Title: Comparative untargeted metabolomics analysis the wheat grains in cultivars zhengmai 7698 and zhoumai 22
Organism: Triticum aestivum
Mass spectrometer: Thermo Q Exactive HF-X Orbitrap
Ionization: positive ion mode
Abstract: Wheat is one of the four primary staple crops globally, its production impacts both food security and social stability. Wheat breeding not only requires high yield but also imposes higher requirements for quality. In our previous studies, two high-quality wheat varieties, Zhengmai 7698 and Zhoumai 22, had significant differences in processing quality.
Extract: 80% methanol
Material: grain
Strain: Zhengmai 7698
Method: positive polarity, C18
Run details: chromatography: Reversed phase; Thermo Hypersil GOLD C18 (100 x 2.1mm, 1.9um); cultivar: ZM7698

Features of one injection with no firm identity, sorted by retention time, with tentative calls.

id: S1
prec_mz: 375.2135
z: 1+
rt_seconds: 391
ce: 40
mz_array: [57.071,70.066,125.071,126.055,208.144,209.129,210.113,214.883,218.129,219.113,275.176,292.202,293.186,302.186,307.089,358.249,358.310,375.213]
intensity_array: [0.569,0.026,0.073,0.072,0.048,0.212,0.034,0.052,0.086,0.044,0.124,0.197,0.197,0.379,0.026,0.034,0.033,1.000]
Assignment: Ion formula probably C20H32NaO5+. This scan alone may not settle the call.
Ranked candidates for C20H32O5 [M+Na]+: Thromboxane A2, CCCCCC(O)C=CC1OC2CC(O2)C1CC=CCCCC(=O)O: 0.07; Prostaglandin H2, CCCCCC(O)C=CC1C2CC(OO2)C1CC=CCCCC(=O)O: 0.05; PGK1, CCCCCC(O)C=CC1C(=O)CC(=O)C1CCCCCCC(=O)O: 0.03; none of these: 0.85

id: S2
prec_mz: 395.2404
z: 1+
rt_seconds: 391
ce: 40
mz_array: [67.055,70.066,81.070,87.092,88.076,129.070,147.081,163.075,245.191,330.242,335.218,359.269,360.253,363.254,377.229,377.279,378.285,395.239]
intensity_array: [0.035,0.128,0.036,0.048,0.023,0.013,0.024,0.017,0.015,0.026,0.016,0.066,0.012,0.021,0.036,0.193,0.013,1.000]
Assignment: By mass alone: 88.076 C4H10NO+, 87.092 C4H11N2+, 81.070 C6H9+, 70.066 C4H8N+, 67.055 C5H7+. Formula: undetermined. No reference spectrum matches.

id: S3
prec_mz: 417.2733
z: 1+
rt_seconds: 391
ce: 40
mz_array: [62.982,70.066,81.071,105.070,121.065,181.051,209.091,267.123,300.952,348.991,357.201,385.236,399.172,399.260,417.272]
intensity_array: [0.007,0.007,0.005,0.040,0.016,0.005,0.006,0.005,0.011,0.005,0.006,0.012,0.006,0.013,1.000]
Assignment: C22H38N2NaO4+; most likely C22H38N2O4 as [M+Na]+. No structure assigned. Another ion of the same compound would help confirm this.
